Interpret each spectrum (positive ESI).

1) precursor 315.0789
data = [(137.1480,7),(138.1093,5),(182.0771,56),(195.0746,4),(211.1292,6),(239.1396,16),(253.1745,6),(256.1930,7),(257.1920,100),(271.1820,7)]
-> Ion formula probably C10H16N2NaO8+. This scan alone may not settle the call. Much of the strong signal is not assigned to this ion. RT 115 s.

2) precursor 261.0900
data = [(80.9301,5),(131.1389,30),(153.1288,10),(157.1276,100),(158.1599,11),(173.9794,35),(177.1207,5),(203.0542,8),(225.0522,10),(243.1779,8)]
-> Ion formula probably C8H18N2NaO4S+. This scan alone may not settle the call. Much of the strong signal is not assigned to this ion. RT 115 s.

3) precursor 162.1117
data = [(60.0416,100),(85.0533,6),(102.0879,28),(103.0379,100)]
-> Composition C7H16NO3+; not identified further. Much of the strong signal is not assigned to this ion. RT 115 s.

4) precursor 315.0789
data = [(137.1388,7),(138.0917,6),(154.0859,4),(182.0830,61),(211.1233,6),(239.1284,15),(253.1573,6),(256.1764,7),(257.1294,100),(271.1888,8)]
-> Ion formula probably C10H16N2NaO8+. This scan alone may not settle the call. Much of the strong signal is not assigned to this ion. RT 116 s.

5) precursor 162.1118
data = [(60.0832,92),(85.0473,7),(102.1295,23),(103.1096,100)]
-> Composition C7H16NO3+; not identified further. This scan alone may not settle the call. Much of the strong signal is not assigned to this ion. RT 116 s.

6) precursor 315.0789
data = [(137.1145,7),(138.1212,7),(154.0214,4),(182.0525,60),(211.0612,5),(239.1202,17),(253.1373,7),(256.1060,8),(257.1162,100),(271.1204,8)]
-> Composition C10H16N2NaO8+; not identified further. This scan alone may not settle the call. Much of the strong signal is not assigned to this ion. RT 116 s.

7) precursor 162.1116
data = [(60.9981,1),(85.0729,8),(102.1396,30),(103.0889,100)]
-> Ion formula probably C7H16NO3+. This scan alone may not settle the call. Much of the strong signal is not assigned to this ion. RT 117 s.

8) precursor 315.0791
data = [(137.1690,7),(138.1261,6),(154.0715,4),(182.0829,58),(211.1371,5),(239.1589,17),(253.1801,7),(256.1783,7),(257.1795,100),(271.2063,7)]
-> Composition C10H16N2NaO8+; not identified further. This scan alone may not settle the call. Much of the strong signal is not assigned to this ion. RT 118 s.

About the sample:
Species: Homo sapiens
Acquired on: LTQ Orbitrap Velos (Thermo Scientific)
Sample metadata: material: maternal plasma
Title: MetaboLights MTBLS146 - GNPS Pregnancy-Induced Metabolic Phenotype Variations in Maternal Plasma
